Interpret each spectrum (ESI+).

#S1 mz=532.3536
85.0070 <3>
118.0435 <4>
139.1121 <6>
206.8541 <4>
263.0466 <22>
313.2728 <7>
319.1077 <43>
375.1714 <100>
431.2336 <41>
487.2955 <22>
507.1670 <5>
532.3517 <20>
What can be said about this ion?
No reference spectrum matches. Formula candidates: C31H51NO4P+, score 0.20. Mass differences fit C2H7N to 487.2955. Fragments with one fitting formula: 139.1121 C9H15O+. RT 5.8 min.

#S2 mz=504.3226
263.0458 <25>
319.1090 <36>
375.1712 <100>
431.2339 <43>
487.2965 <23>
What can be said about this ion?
Tentatively CC(C)(C)c1cc2c(c(C(C)(C)C)c1)OP(=O)(O)Oc1c(cc(C(C)(C)C)cc1C(C)(C)C)C2 (C29H43O4P, [M+NH4]+). RT 5.8 min.
Annotated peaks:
263.0458 C13H12O4P+
319.1090 C17H20O4P+
375.1712 C21H28O4P+
431.2339 C25H36O4P+ loss of C4H11N
487.2965 C29H44O4P+ loss of NH3
Ranked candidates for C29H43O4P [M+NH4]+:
CC(C)(C)c1cc2c(c(C(C)(C)C)c1)OP(=O)(O)Oc1c(cc(C(C)(C)C)cc1C(C)(C)C)C2 0.63
none of these 0.37

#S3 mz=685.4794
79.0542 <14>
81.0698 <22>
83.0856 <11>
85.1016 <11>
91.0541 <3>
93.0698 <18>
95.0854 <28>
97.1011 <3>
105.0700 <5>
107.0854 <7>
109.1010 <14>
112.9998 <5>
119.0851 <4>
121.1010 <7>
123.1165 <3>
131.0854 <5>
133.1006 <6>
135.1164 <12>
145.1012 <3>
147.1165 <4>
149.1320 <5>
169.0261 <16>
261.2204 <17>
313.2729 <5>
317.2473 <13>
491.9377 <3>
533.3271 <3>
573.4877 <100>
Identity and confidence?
Tentatively CCC=CCC=CCC=CCCCCCCCC(=O)OC(COC(=O)CCCCCCCCCCCCCCC)COP(=O)(O)OC or a related isomer (C38H69O8P, [M+H]+). Class: Glycerophospholipids. RT 5.8 min.
Annotated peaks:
79.0542 C6H7+
81.0698 C6H9+
83.0856 C6H11+
85.1016 C6H13+
93.0698 C7H9+
95.0854 C7H11+
105.0700 C8H9+
107.0854 C8H11+
109.1010 C8H13+
112.9998 CH6O4P+
121.1010 C9H13+
131.0854 C10H11+
133.1006 C10H13+
135.1164 C10H15+
147.1165 C11H15+
149.1320 C11H17+
169.0261 C4H10O5P+
261.2204 C18H29O+
313.2729 C19H37O3+
317.2473 C21H33O2+
573.4877 C37H65O4+
Ranked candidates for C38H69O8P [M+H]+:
CCC=CCC=CCC=CCCCCCCCC(=O)OC(COC(=O)CCCCCCCCCCCCCCC)COP(=O)(O)OC 0.56
CCC=CCC=CCC=CCCCCCCCC(=O)OCC(COP(=O)(O)OC)OC(=O)CCCCCCCCCCCCCCC (in silico) 0.05
none of these 0.39

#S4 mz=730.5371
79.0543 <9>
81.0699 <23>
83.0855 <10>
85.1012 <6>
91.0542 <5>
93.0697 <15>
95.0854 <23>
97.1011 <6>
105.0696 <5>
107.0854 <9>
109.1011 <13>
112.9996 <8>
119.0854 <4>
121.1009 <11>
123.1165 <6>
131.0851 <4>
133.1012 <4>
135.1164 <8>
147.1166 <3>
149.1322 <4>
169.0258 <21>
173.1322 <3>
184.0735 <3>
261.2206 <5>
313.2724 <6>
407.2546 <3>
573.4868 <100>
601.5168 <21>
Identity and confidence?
C40H77NO8P+; most likely C40H73O8P as [M+NH4]+. No structure assigned. RT 5.8 min.
Annotated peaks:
79.0543 C6H7+
81.0699 C6H9+
83.0855 C6H11+
85.1012 C6H13+
91.0542 C7H7+
93.0697 C7H9+
95.0854 C7H11+
97.1011 C7H13+
105.0696 C8H9+
107.0854 C8H11+
109.1011 C8H13+
112.9996 CH6O4P+
119.0854 C9H11+
121.1009 C9H13+
123.1165 C9H15+
133.1012 C10H13+
135.1164 C10H15+
149.1322 C11H17+
169.0258 C4H10O5P+
261.2206 C18H29O+
313.2724 C19H37O3+
573.4868 C37H65O4+
601.5168 C39H69O4+
Ranked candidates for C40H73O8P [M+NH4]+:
CCC=CCC=CCC=CCCCCCCCCCC(=O)OC(COC(=O)CCCCCCCCCCCCCCC)COP(=O)(O)OC 0.10
CCC=CCC=CCC=CCCCCCCCC(=O)OC(COC(=O)CCCCCCCCCCCCCCC)COP(=O)(O)OCCC (in silico) 0.05
CCC=CCC=CCC=CCCCCCCCC(=O)OC(COC(=O)CCCCCCCCCCCCCCCCC)COP(=O)(O)OC 0.04
none of these 0.81

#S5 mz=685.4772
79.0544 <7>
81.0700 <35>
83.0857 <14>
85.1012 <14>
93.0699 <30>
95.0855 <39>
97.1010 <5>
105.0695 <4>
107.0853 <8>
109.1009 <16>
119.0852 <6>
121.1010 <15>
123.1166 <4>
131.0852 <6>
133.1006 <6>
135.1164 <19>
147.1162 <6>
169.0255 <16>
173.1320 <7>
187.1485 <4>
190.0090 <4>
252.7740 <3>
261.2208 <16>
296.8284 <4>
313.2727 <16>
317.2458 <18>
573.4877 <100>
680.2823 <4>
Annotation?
Tentatively CCC=CCC=CCC=CCCCCCCCC(=O)OC(COC(=O)CCCCCCCCCCCCCCC)COP(=O)(O)OC or a related isomer (C38H69O8P, [M+H]+). RT 5.8 min.
Annotated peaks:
79.0544 C6H7+
81.0700 C6H9+
83.0857 C6H11+
85.1012 C6H13+
93.0699 C7H9+
95.0855 C7H11+
97.1010 C7H13+
107.0853 C8H11+
109.1009 C8H13+
119.0852 C9H11+
121.1010 C9H13+
131.0852 C10H11+
133.1006 C10H13+
135.1164 C10H15+
147.1162 C11H15+
169.0255 C4H10O5P+
173.1320 C13H17+
187.1485 C14H19+
261.2208 C18H29O+
313.2727 C19H37O3+
317.2458 C21H33O2+
573.4877 C37H65O4+
Ranked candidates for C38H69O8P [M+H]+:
CCC=CCC=CCC=CCCCCCCCC(=O)OC(COC(=O)CCCCCCCCCCCCCCC)COP(=O)(O)OC 0.56
CCC=CCC=CCC=CCCCCCCCC(=O)OCC(COP(=O)(O)OC)OC(=O)CCCCCCCCCCCCCCC (in silico) 0.05
none of these 0.39

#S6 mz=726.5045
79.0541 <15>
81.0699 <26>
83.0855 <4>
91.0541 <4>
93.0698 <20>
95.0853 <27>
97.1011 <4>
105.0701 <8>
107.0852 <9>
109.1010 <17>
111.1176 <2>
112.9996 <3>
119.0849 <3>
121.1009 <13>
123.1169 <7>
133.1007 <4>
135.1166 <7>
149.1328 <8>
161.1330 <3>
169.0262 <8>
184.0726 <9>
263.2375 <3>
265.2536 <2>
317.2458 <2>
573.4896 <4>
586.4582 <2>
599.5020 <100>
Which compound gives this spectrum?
Tentative composition C40H73NO8P+. RT 5.9 min.
Annotated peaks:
79.0541 C6H7+
81.0699 C6H9+
91.0541 C7H7+
93.0698 C7H9+
95.0853 C7H11+
105.0701 C8H9+
107.0852 C8H11+
109.1010 C8H13+
121.1009 C9H13+
123.1169 C9H15+
133.1007 C10H13+
135.1166 C10H15+
149.1328 C11H17+
169.0262 C4H10O5P+
184.0726 C5H15NO4P+
599.5020 C39H67O4+

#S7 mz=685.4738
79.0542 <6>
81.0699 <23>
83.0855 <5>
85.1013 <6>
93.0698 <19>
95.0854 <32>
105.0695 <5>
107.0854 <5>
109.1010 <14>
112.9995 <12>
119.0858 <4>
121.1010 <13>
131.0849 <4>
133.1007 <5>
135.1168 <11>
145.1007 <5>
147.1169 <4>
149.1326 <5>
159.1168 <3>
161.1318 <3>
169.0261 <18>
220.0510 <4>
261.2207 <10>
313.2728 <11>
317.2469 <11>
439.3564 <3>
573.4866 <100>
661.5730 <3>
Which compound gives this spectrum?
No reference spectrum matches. No confident formula. Fragments with one fitting formula: 145.1007 C11H13+, 135.1168 C10H15+, 121.1010 C9H13+, 109.1010 C8H13+, 105.0695 C8H9+, 95.0854 C7H11+, 93.0698 C7H9+, 85.1013 C6H13+, 81.0699 C6H9+, 79.0542 C6H7+. RT 5.9 min.

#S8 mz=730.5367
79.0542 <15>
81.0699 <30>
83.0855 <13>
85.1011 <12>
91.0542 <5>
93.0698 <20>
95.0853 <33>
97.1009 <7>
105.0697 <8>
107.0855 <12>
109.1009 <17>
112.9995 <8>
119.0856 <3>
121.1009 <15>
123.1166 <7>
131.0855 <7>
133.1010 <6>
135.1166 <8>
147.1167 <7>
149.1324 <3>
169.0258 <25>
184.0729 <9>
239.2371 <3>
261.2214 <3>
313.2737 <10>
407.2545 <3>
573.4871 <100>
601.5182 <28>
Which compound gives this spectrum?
C40H77NO8P+; most likely C40H73O8P as [M+NH4]+. No structure assigned. Class: Glycerophospholipids. RT 5.9 min.
Annotated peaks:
79.0542 C6H7+
81.0699 C6H9+
83.0855 C6H11+
85.1011 C6H13+
91.0542 C7H7+
93.0698 C7H9+
95.0853 C7H11+
97.1009 C7H13+
105.0697 C8H9+
107.0855 C8H11+
109.1009 C8H13+
112.9995 CH6O4P+
121.1009 C9H13+
123.1166 C9H15+
131.0855 C10H11+
133.1010 C10H13+
135.1166 C10H15+
147.1167 C11H15+
169.0258 C4H10O5P+
184.0729 C5H15NO4P+
313.2737 C19H37O3+
573.4871 C37H65O4+
601.5182 C39H69O4+
Ranked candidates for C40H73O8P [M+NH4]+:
CCC=CCC=CCC=CCCCCCCCCCC(=O)OC(COC(=O)CCCCCCCCCCCCCCC)COP(=O)(O)OC 0.10
CCC=CCC=CCC=CCCCCCCCC(=O)OC(COC(=O)CCCCCCCCCCCCCCC)COP(=O)(O)OCCC (in silico) 0.05
CCC=CCC=CCC=CCCCCCCCC(=O)OC(COC(=O)CCCCCCCCCCCCCCCCC)COP(=O)(O)OC 0.04
none of these 0.81

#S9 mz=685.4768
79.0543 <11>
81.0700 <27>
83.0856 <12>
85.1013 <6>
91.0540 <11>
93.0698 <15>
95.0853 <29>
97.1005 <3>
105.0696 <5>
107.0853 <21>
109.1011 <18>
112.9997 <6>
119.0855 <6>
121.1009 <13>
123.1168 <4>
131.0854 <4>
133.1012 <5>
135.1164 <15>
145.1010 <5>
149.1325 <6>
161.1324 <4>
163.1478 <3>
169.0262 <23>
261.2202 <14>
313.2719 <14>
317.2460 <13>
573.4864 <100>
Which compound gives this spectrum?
Tentatively CCC=CCC=CCC=CCCCCCCCC(=O)OC(COC(=O)CCCCCCCCCCCCCCC)COP(=O)(O)OC or a related isomer (C38H69O8P, [M+H]+). Class: Glycerophospholipids. RT 5.9 min.
Annotated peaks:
79.0543 C6H7+
81.0700 C6H9+
83.0856 C6H11+
85.1013 C6H13+
91.0540 C7H7+
93.0698 C7H9+
95.0853 C7H11+
105.0696 C8H9+
107.0853 C8H11+
109.1011 C8H13+
112.9997 CH6O4P+
119.0855 C9H11+
121.1009 C9H13+
123.1168 C9H15+
131.0854 C10H11+
133.1012 C10H13+
135.1164 C10H15+
145.1010 C11H13+
149.1325 C11H17+
169.0262 C4H10O5P+
261.2202 C18H29O+
317.2460 C21H33O2+
573.4864 C37H65O4+
Ranked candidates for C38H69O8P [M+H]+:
CCC=CCC=CCC=CCCCCCCCC(=O)OC(COC(=O)CCCCCCCCCCCCCCC)COP(=O)(O)OC 0.56
CCC=CCC=CCC=CCCCCCCCC(=O)OCC(COP(=O)(O)OC)OC(=O)CCCCCCCCCCCCCCC (in silico) 0.05
none of these 0.39

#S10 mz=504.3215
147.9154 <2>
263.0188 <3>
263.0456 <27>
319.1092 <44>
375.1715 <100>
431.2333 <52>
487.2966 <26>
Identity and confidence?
Tentatively CC(C)(C)c1cc2c(c(C(C)(C)C)c1)OP(=O)(O)Oc1c(cc(C(C)(C)C)cc1C(C)(C)C)C2 (C29H43O4P, [M+NH4]+). RT 6.0 min.
Annotated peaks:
263.0456 C13H12O4P+
319.1092 C17H20O4P+
375.1715 C21H28O4P+
431.2333 C25H36O4P+ loss of C4H11N
487.2966 C29H44O4P+ loss of NH3
Ranked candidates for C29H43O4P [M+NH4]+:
CC(C)(C)c1cc2c(c(C(C)(C)C)c1)OP(=O)(O)Oc1c(cc(C(C)(C)C)cc1C(C)(C)C)C2 0.63
none of these 0.37

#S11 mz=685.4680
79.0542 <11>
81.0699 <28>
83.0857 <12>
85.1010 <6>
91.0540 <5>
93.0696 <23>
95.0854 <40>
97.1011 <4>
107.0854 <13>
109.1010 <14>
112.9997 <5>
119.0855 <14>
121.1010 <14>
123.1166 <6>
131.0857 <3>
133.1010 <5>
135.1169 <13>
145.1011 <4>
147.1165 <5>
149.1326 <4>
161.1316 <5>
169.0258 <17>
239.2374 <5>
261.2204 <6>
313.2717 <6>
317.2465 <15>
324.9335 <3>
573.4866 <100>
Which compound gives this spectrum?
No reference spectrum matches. No confident formula. Fragments with one fitting formula: 161.1316 C12H17+, 147.1165 C11H15+, 135.1169 C10H15+, 123.1166 C9H15+, 121.1010 C9H13+, 119.0855 C9H11+, 109.1010 C8H13+, 107.0854 C8H11+, 95.0854 C7H11+, 93.0696 C7H9+, 91.0540 C7H7+, 85.1010 C6H13+, 83.0857 C6H11+, 81.0699 C6H9+, 79.0542 C6H7+. RT 6.0 min.

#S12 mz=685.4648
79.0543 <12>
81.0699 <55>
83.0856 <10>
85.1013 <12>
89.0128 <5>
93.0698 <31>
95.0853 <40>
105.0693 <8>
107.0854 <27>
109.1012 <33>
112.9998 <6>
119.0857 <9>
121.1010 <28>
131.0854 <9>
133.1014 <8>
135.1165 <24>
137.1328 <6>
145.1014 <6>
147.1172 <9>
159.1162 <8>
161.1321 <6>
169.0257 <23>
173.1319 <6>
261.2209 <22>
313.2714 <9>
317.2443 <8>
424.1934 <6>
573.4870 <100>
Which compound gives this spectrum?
Tentatively COc1cc(C=CC(=O)OCCCCCCCCCCCCCCCCCCCCCCCCCC(=O)OCC(O)CO)ccc1O or a related isomer (C39H66O8, [M+Na]+). Another ion of the same compound would help confirm this. RT 6.0 min.
Annotated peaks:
79.0543 C6H7+
81.0699 C6H9+
83.0856 C6H11+
85.1013 C6H13+
93.0698 C7H9+
95.0853 C7H11+
105.0693 C8H9+
107.0854 C8H11+
109.1012 C8H13+
119.0857 C9H11+
121.1010 C9H13+
131.0854 C10H11+
133.1014 C10H13+
135.1165 C10H15+
137.1328 C10H17+
145.1014 C11H13+
147.1172 C11H15+
159.1162 C12H15+
161.1321 C12H17+
169.0257 C9H6NaO2+
173.1319 C13H17+
261.2209 C18H29O+
317.2443 C19H34NaO2+
573.4870 C37H65O4+

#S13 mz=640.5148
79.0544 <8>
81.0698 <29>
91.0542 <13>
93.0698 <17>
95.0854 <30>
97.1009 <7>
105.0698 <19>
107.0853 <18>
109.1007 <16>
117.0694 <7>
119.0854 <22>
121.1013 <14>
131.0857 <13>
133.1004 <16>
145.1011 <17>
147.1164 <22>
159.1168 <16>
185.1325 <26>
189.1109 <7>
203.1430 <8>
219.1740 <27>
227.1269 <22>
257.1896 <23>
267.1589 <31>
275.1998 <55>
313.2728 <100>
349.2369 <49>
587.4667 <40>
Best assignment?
Tentative composition C37H70NO7+. RT 6.0 min.
Annotated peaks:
79.0544 C6H7+
81.0698 C6H9+
91.0542 C7H7+
93.0698 C7H9+
95.0854 C7H11+
97.1009 C7H13+
105.0698 C8H9+
107.0853 C8H11+
109.1007 C8H13+
117.0694 C9H9+
119.0854 C9H11+
121.1013 C9H13+
131.0857 C10H11+
133.1004 C10H13+
145.1011 C11H13+
147.1164 C11H15+
159.1168 C12H15+
185.1325 C14H17+
189.1109 C9H17O4+
203.1430 C14H19O+
219.1740 C15H23O+
227.1269 C12H19O4+
257.1896 C18H25O+
267.1589 C15H23O4+
275.1998 C18H27O2+
313.2728 C19H37O3+
349.2369 C21H33O4+
587.4667 C37H63O5+ loss of 2 H2O + NH3

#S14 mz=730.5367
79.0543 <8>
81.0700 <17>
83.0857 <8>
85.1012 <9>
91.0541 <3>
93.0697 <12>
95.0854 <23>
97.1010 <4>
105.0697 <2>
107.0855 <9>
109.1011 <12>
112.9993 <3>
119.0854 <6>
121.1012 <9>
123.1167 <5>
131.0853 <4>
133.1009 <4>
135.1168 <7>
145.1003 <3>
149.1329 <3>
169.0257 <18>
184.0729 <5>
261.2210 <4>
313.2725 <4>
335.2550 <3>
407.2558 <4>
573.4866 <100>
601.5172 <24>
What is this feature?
C40H77NO8P+; most likely C40H73O8P as [M+NH4]+. No structure assigned. Class: Glycerophospholipids. RT 6.0 min.
Annotated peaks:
79.0543 C6H7+
81.0700 C6H9+
83.0857 C6H11+
85.1012 C6H13+
93.0697 C7H9+
95.0854 C7H11+
97.1010 C7H13+
107.0855 C8H11+
109.1011 C8H13+
119.0854 C9H11+
121.1012 C9H13+
123.1167 C9H15+
135.1168 C10H15+
169.0257 C4H10O5P+
184.0729 C5H15NO4P+
313.2725 C19H37O3+
573.4866 C37H65O4+
601.5172 C39H69O4+
Ranked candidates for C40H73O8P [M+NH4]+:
CCC=CCC=CCC=CCCCCCCCCCC(=O)OC(COC(=O)CCCCCCCCCCCCCCC)COP(=O)(O)OC 0.10
CCC=CCC=CCC=CCCCCCCCC(=O)OC(COC(=O)CCCCCCCCCCCCCCC)COP(=O)(O)OCCC (in silico) 0.05
CCC=CCC=CCC=CCCCCCCCC(=O)OC(COC(=O)CCCCCCCCCCCCCCCCC)COP(=O)(O)OC 0.04
none of these 0.81

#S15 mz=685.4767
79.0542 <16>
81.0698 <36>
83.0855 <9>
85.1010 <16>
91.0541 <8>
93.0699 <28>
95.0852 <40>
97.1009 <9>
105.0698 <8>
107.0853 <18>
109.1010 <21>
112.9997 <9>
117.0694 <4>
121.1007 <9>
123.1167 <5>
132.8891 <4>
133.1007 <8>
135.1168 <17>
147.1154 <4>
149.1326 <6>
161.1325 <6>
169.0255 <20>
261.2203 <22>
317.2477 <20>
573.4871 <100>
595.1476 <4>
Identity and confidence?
Tentatively CCC=CCC=CCC=CCCCCCCCC(=O)OC(COC(=O)CCCCCCCCCCCCCCC)COP(=O)(O)OC or a related isomer (C38H69O8P, [M+H]+). RT 6.0 min.
Annotated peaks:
79.0542 C6H7+
81.0698 C6H9+
83.0855 C6H11+
85.1010 C6H13+
91.0541 C7H7+
93.0699 C7H9+
95.0852 C7H11+
97.1009 C7H13+
105.0698 C8H9+
107.0853 C8H11+
109.1010 C8H13+
112.9997 CH6O4P+
117.0694 C9H9+
121.1007 C9H13+
123.1167 C9H15+
133.1007 C10H13+
135.1168 C10H15+
149.1326 C11H17+
161.1325 C12H17+
169.0255 C4H10O5P+
261.2203 C18H29O+
317.2477 C21H33O2+
573.4871 C37H65O4+
Ranked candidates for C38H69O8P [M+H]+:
CCC=CCC=CCC=CCCCCCCCC(=O)OC(COC(=O)CCCCCCCCCCCCCCC)COP(=O)(O)OC 0.56
CCC=CCC=CCC=CCCCCCCCC(=O)OCC(COP(=O)(O)OC)OC(=O)CCCCCCCCCCCCCCC (in silico) 0.05
none of these 0.39

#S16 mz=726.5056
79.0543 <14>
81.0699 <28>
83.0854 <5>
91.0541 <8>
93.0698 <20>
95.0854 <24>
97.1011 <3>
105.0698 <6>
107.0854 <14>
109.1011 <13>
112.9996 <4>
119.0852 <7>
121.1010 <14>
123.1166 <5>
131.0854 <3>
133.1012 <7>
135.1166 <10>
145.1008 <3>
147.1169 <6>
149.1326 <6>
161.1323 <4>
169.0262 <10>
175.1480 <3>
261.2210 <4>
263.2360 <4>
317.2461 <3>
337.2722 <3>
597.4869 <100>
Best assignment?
Tentatively CCC=CCC=CCC=CCCCCCCCC(=O)OC(COC(=O)CCCCCCCC=CCC=CCCCCC)COP(=O)(O)OC or a related isomer (C40H69O8P, [M+NH4]+). RT 6.1 min.
Annotated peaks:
79.0543 C6H7+
81.0699 C6H9+
83.0854 C6H11+
91.0541 C7H7+
93.0698 C7H9+
95.0854 C7H11+
105.0698 C8H9+
107.0854 C8H11+
109.1011 C8H13+
112.9996 CH6O4P+
119.0852 C9H11+
121.1010 C9H13+
123.1166 C9H15+
133.1012 C10H13+
135.1166 C10H15+
147.1169 C11H15+
149.1326 C11H17+
169.0262 C4H10O5P+
261.2210 C18H29O+
Ranked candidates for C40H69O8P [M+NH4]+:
CCC=CCC=CCC=CCCCCCCCC(=O)OC(COC(=O)CCCCCCCC=CCC=CCCCCC)COP(=O)(O)OC 0.66
CCC=CCC=CCC=CCCCCCCCCCC(=O)OC(COC(=O)CCCCCCCC=CCC=CCCC)COP(=O)(O)OC 0.04
none of these 0.30

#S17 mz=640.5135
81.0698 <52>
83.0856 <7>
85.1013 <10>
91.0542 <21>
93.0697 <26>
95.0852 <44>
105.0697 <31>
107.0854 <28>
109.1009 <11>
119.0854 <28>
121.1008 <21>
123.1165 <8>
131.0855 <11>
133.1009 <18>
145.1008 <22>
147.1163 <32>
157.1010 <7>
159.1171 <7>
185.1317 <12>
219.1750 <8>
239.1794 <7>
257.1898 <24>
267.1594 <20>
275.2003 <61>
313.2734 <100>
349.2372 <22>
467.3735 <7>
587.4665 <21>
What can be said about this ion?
Tentative composition C37H70NO7+. RT 6.1 min.
Annotated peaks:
81.0698 C6H9+
83.0856 C6H11+
85.1013 C6H13+
91.0542 C7H7+
93.0697 C7H9+
95.0852 C7H11+
105.0697 C8H9+
107.0854 C8H11+
109.1009 C8H13+
119.0854 C9H11+
121.1008 C9H13+
123.1165 C9H15+
131.0855 C10H11+
133.1009 C10H13+
145.1008 C11H13+
147.1163 C11H15+
157.1010 C12H13+
159.1171 C12H15+
185.1317 C14H17+
219.1750 C15H23O+
239.1794 C18H23+
257.1898 C18H25O+
267.1594 C15H23O4+
275.2003 C18H27O2+
313.2734 C19H37O3+
349.2372 C21H33O4+
467.3735 C28H51O5+
587.4665 C37H63O5+ loss of 2 H2O + NH3

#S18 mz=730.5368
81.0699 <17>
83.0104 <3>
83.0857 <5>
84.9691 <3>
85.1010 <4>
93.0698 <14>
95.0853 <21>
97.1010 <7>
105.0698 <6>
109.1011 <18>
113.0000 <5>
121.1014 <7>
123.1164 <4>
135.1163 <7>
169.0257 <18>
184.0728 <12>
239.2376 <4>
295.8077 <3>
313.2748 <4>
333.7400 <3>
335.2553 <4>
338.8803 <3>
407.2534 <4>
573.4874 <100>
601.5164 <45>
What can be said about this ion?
C40H77NO8P+; most likely C40H73O8P as [M+NH4]+. No structure assigned. Class: Glycerophospholipids. RT 6.1 min.
Annotated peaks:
81.0699 C6H9+
83.0857 C6H11+
85.1010 C6H13+
93.0698 C7H9+
95.0853 C7H11+
97.1010 C7H13+
105.0698 C8H9+
109.1011 C8H13+
113.0000 CH6O4P+
121.1014 C9H13+
135.1163 C10H15+
169.0257 C4H10O5P+
184.0728 C5H15NO4P+
239.2376 C16H31O+
407.2534 C20H40O6P+
573.4874 C37H65O4+
601.5164 C39H69O4+
Ranked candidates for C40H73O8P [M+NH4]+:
CCC=CCC=CCC=CCCCCCCCCCC(=O)OC(COC(=O)CCCCCCCCCCCCCCC)COP(=O)(O)OC 0.10
CCC=CCC=CCC=CCCCCCCCC(=O)OC(COC(=O)CCCCCCCCCCCCCCC)COP(=O)(O)OCCC (in silico) 0.05
CCC=CCC=CCC=CCCCCCCCC(=O)OC(COC(=O)CCCCCCCCCCCCCCCCC)COP(=O)(O)OC 0.04
none of these 0.81

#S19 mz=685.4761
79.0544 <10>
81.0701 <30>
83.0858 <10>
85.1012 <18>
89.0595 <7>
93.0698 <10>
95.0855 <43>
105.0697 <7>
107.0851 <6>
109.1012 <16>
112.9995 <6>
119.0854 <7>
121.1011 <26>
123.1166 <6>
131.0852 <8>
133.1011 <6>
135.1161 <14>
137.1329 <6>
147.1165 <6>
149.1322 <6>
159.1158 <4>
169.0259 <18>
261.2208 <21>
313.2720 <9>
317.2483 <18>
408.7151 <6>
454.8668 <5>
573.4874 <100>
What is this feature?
Tentatively CCC=CCC=CCC=CCCCCCCCC(=O)OC(COC(=O)CCCCCCCCCCCCCCC)COP(=O)(O)OC or a related isomer (C38H69O8P, [M+H]+). Class: Glycerophospholipids. RT 6.2 min.
Annotated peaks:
79.0544 C6H7+
81.0701 C6H9+
83.0858 C6H11+
85.1012 C6H13+
93.0698 C7H9+
95.0855 C7H11+
105.0697 C8H9+
107.0851 C8H11+
109.1012 C8H13+
112.9995 CH6O4P+
119.0854 C9H11+
121.1011 C9H13+
123.1166 C9H15+
131.0852 C10H11+
133.1011 C10H13+
135.1161 C10H15+
137.1329 C10H17+
147.1165 C11H15+
149.1322 C11H17+
159.1158 C12H15+
169.0259 C4H10O5P+
261.2208 C18H29O+
313.2720 C19H37O3+
317.2483 C21H33O2+
573.4874 C37H65O4+
Ranked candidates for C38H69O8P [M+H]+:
CCC=CCC=CCC=CCCCCCCCC(=O)OC(COC(=O)CCCCCCCCCCCCCCC)COP(=O)(O)OC 0.55
CCC=CCC=CCC=CCCCCCCCC(=O)OCC(COP(=O)(O)OC)OC(=O)CCCCCCCCCCCCCCC (in silico) 0.05
none of these 0.40

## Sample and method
Sample origin: Cucumis melo and Bacillus subtilis
Mass spectrometer: Q Exactive
Preparation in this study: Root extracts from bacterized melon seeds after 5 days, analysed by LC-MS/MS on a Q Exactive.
Genotype: fen knockout
Setting: root position: inicio
Strain: FZB42
Material: seed root
Time: 5 days
Dataset: Bacterized roots 3
